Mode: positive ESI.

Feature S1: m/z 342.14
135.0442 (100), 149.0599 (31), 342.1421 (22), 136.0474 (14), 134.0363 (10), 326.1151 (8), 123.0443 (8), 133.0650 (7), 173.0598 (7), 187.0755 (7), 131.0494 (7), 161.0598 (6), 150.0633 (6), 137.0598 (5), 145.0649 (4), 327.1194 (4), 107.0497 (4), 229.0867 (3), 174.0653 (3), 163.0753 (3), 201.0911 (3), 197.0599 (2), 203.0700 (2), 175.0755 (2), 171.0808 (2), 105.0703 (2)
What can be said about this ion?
Best ion formula, uncertain: C20H21O5+. The selected precursor is its M+1 isotope peak. RT 239 s.

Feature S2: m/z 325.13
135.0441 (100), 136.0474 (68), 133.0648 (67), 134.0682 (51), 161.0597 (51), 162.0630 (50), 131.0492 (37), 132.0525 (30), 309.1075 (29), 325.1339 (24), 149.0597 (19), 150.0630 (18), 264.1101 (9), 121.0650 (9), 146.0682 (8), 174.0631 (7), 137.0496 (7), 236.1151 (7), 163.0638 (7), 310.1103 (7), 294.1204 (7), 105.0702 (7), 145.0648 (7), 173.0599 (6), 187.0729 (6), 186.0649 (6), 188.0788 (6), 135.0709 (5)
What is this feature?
Formula: undetermined. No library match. RT 239 s.

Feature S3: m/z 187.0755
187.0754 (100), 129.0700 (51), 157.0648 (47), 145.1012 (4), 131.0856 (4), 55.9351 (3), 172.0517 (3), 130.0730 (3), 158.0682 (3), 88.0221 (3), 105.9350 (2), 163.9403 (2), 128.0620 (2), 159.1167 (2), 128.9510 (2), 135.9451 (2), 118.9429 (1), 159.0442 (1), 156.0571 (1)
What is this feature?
Formula: undetermined. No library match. RT 239 s.

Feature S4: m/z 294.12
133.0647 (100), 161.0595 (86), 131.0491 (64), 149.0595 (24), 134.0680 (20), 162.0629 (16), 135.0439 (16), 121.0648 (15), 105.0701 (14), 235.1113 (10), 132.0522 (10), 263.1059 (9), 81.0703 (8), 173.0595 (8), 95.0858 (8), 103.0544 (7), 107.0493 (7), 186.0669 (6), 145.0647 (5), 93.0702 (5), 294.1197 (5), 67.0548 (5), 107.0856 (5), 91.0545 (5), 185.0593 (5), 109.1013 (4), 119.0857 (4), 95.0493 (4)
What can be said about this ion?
Best ion formula, uncertain: C19H17O3+. The selected precursor is its M+1 isotope peak. RT 240 s.

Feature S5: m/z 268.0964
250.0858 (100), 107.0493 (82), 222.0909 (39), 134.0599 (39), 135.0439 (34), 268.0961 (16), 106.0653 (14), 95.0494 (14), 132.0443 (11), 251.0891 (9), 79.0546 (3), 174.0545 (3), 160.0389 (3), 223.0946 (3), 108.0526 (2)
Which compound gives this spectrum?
Formula: undetermined. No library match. RT 242 s.

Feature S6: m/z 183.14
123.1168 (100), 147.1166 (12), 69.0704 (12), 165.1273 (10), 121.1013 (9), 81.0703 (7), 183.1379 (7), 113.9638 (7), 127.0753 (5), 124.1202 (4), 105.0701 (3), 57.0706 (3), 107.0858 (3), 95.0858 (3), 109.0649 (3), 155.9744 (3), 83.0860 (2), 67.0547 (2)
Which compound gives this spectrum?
Fragments with one fitting formula: 81.0703 C6H9+, 69.0704 C5H9+. Formula: undetermined. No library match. RT 242 s.

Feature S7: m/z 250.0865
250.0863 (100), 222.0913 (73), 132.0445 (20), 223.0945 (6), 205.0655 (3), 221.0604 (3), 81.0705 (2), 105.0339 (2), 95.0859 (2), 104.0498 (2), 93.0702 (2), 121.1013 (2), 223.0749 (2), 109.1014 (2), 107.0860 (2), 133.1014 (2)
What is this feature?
Formula: undetermined. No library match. RT 244 s.

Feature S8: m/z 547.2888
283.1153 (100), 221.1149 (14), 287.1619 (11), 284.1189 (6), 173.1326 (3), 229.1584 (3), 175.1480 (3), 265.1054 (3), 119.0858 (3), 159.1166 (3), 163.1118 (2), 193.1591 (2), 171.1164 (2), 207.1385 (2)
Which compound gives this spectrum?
Formula: undetermined. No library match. RT 244 s.

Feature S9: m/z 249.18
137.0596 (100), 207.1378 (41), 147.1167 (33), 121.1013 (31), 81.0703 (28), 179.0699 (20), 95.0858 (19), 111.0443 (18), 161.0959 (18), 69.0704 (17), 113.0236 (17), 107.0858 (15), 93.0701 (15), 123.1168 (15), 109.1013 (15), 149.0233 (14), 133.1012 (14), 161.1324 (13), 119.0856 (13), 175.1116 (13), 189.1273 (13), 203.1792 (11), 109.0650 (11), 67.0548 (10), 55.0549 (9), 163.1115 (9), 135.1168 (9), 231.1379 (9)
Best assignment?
Fragments with one fitting formula: 69.0704 C5H9+, 55.0549 C4H7+. Formula: undetermined. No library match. RT 253 s.

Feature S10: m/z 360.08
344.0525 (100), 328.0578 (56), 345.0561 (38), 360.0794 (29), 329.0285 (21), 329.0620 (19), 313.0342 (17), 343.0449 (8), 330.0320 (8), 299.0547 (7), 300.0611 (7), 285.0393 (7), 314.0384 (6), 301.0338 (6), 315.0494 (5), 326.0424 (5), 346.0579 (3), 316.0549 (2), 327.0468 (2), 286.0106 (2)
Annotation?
Formula: undetermined. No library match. RT 254 s.

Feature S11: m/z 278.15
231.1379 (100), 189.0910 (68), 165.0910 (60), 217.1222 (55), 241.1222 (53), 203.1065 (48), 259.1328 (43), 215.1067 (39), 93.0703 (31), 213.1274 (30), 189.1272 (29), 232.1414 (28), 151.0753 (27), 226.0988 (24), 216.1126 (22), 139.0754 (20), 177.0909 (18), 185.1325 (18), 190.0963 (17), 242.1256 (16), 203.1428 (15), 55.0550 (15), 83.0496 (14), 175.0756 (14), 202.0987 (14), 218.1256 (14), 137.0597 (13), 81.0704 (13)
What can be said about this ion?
Fragments with one fitting formula: 81.0704 C6H9+, 55.0550 C4H7+. Formula: undetermined. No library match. RT 256 s.

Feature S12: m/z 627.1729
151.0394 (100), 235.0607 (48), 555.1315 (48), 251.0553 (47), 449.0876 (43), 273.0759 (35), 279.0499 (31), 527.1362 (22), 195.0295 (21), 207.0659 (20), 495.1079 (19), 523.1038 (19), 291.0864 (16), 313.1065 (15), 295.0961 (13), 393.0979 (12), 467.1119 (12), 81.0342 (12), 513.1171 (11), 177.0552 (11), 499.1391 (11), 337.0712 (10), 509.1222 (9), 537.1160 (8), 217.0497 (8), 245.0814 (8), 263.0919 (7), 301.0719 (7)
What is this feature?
Formula: undetermined. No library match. RT 260 s.

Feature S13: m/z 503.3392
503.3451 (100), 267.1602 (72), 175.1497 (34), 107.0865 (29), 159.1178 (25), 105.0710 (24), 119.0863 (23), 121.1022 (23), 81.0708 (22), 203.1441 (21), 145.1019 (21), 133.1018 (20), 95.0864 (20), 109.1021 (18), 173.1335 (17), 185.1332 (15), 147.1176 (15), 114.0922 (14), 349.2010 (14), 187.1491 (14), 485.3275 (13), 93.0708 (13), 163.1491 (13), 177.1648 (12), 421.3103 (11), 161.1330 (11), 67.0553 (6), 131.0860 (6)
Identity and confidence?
Fragments with one fitting formula: 163.1491 C12H19+, 119.0863 C9H11+, 109.1021 C8H13+, 107.0865 C8H11+, 95.0864 C7H11+, 93.0708 C7H9+, 81.0708 C6H9+, 67.0553 C5H7+. Formula: undetermined. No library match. RT 260 s.

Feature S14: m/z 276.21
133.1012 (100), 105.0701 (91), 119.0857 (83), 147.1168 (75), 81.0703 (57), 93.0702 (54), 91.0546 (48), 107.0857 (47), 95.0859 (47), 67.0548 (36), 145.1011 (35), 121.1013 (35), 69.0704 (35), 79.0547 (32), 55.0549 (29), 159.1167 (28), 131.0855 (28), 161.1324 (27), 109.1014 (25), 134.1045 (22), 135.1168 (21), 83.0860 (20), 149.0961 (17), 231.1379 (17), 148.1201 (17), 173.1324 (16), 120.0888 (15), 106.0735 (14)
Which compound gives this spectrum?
Fragments with one fitting formula: 83.0860 C6H11+, 81.0703 C6H9+, 79.0547 C6H7+, 69.0704 C5H9+, 67.0548 C5H7+, 55.0549 C4H7+. Formula: undetermined. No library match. RT 261 s.

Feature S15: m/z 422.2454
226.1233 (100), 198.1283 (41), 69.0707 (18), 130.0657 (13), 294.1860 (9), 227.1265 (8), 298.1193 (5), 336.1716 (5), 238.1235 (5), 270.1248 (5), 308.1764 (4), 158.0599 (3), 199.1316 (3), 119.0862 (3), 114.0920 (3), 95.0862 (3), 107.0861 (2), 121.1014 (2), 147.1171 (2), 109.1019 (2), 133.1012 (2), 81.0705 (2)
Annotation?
Fragments with one fitting formula: 130.0657 C9H8N+, 69.0707 C5H9+. Formula: undetermined. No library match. RT 263 s.

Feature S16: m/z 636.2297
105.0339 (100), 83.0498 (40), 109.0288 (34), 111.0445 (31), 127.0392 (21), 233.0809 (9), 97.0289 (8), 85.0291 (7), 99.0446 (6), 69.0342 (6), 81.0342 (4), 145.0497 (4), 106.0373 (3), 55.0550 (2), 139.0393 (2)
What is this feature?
Fragments with one fitting formula: 85.0291 C4H5O2+. Formula: undetermined. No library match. RT 265 s.

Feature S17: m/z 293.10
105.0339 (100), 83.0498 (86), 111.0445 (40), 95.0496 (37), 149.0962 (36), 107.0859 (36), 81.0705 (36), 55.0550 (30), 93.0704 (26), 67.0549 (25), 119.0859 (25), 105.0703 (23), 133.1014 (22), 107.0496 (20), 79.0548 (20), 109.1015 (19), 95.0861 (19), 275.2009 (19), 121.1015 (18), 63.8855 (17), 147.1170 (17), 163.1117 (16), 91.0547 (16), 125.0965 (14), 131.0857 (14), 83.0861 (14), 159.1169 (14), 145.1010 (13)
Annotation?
Fragments with one fitting formula: 95.0861 C7H11+, 93.0704 C7H9+, 91.0547 C7H7+, 83.0861 C6H11+, 81.0705 C6H9+, 79.0548 C6H7+, 67.0549 C5H7+, 55.0550 C4H7+. Formula: undetermined. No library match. RT 265 s.

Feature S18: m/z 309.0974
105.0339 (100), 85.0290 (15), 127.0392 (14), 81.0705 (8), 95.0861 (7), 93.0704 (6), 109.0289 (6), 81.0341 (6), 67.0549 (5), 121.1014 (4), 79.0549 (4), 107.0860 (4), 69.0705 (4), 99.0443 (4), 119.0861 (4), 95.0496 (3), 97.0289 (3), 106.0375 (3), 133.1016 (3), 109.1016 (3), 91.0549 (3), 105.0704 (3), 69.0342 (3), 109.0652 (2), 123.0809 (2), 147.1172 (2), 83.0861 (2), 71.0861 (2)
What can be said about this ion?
Fragments with one fitting formula: 95.0861 C7H11+, 93.0704 C7H9+, 85.0290 C4H5O2+, 81.0705 C6H9+, 67.0549 C5H7+. Formula: undetermined. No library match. RT 265 s.

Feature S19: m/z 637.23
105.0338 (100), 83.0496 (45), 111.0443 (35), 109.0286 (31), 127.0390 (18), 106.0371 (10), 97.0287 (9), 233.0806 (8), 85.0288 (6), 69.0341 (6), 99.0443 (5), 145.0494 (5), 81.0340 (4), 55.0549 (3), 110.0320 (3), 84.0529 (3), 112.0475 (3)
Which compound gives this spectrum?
Ion C30H38NO14+, likely [M+NH4]+ of C30H34O14; structure open. The selected precursor is its M+1 isotope peak. RT 266 s.

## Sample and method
Organism or sample type: Euphorbiaceae
Acquired on: Q-Exactive Plus
Preparation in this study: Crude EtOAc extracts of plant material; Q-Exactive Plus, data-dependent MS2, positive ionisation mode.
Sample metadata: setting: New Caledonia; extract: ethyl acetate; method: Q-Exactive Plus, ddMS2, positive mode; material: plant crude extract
Project: New Caledonian Euphorbiaceae part1
MassIVE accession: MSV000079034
